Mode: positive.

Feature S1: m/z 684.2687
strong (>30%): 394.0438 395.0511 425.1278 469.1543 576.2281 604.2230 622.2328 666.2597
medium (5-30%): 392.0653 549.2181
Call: Neutral losses: H2O to 666.2597. Retention 5.6 min.

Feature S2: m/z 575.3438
strong (>30%): 70.0652 [C4H8N+] 142.0863 [C7H12NO2+] 331.2015 [C19H27N2O3+] 502.2912 [C27H40N3O6+] 530.2862 [C28H40N3O7+]
medium (5-30%): 234.1488 [C14H20NO2+] 262.1438 [C15H20NO3+] 362.1960 [C20H28NO5+] 377.2068 [C20H29N2O5+] 433.2330 [C23H33N2O6+]
Call: Likely formula C30H46N4O7 ([M+H]+, ion C30H47N4O7+). This scan alone may not settle the call. Retention 6.1 min.

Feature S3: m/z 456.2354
strong (>30%): 456.2352 [C24H35NNaO6+ (precursor)]
medium (5-30%): 123.1168 [C9H15+] 142.0476 [C4H9NNaO3+] 210.0374 [C7H9NNaO5+] 311.1986 [C19H28NaO2+] 438.2238 [C24H33NNaO5+]
weak (<5%): 81.0699 [C6H9+] 95.0856 [C7H11+] 412.2094 [C22H31NNaO5+] 437.2680
Call: Likely formula C24H35NO6 ([M+Na]+, ion C24H35NNaO6+). This scan alone may not settle the call. Retention 5.6 min.

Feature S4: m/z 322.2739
strong (>30%): 62.0603 [C2H8NO+]
medium (5-30%): 67.0543 [C5H7+] 81.0699 [C6H9+] 93.0699 [C7H9+] 95.0855 [C7H11+] 107.0855 [C8H11+] 121.1011 [C9H13+] 243.2106 [C18H27+] 261.2214 [C18H29O+] 322.2739 [C20H36NO2+ (precursor)]
Call: A weak lead: NAE 18:3, C20H35NO2, [M+H]+. Retention 5.8 min.

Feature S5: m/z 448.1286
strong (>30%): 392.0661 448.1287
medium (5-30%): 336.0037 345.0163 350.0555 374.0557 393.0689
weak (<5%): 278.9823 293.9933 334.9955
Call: Reads as metal adduct ion. Retention 5.4 min.

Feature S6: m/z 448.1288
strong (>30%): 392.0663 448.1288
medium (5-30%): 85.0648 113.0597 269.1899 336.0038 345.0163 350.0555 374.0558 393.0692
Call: Reads as metal adduct ion. Retention 5.7 min.

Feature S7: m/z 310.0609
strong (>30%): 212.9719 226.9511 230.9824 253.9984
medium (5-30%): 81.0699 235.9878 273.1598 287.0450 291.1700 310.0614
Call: Reads as inorganic or metal-containing ion. Retention 5.8 min.

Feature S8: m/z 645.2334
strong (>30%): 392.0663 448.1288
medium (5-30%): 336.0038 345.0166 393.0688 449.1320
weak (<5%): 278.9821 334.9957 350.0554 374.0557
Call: Best ion formula, uncertain: C33H39O13+. What was isolated is the M+2 isotope of that ion. Retention 5.4 min.

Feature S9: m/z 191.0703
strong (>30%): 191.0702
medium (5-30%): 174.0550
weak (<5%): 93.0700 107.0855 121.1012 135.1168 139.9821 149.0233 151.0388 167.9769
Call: The ion is C11H11O3+. Possibly formed in the source. Retention 5.8 min.

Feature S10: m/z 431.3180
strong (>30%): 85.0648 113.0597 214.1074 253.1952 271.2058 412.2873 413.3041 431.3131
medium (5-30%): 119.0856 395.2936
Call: Fragments with one fitting formula: 119.0856 C9H11+, 113.0597 C6H9O2+, 85.0648 C5H9O+. Retention 6.1 min.

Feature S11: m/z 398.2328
strong (>30%): 84.0444 [C4H6NO+] 102.0550 [C4H8NO2+] 152.0342 [C7H6NO3+] 170.0447 [C7H8NO4+] 173.1325 [C13H17+] 188.0554 192.1019 [C11H14NO2+] 229.1950 [C17H25+] 370.2375 [C23H32NO3+] 398.2313 [C24H32NO4+ (precursor)]
Call: Likely formula C24H31NO4 ([M+H]+, ion C24H32NO4+). Retention 5.5 min.
Ranked candidates for C24H31NO4 [M+H]+: Altercrasin E, CC=CC1C=C2C=CC3CC(C)CCC3C2(C)C(=O)C12C(=O)NC(C(C)O)C2=O 0.15; CC=CC=CC1C=CC2CC(C)C=CC2C1(C)C(O)=C1C(=O)NC(C(C)O)C1=O (in silico) 0.10; not listed 0.75

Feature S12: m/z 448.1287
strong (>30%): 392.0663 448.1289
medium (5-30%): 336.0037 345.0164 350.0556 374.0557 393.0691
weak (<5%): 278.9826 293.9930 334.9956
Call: Reads as metal adduct ion. Retention 5.6 min.

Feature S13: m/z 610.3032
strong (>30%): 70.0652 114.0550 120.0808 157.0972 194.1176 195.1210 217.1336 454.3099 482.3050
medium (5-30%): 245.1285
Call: Fragments with one fitting formula: 157.0972 C7H13N2O2+, 120.0808 C8H10N+, 114.0550 C5H8NO2+, 70.0652 C4H8N+. Retention 5.8 min.

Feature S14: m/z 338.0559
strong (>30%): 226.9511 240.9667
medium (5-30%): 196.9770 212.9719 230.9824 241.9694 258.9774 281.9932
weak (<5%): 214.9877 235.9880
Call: Reads as inorganic or metal-containing ion. Retention 5.6 min.

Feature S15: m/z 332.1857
strong (>30%): 125.0597 [C7H9O2+] 163.1481 [C12H19+] 188.0554 301.0858 332.1859 [C19H26NO4+ (precursor)]
medium (5-30%): 81.0699 [C6H9+] 152.0342 [C7H6NO3+] 161.1325 [C12H17+] 304.1904 [C18H26NO3+] 315.1956
Call: The ion is C19H26NO4+. Retention 5.5 min.

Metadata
Source: Alternaria
Mass spectrometer: Q Exactive
Time: 3 weeks
Method: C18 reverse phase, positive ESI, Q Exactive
Extract: ethyl acetate
Material: fungal culture extract
Dataset: Chemical and Genetic Fungal Diversity
Tags: LCMS, ALTERNARIA
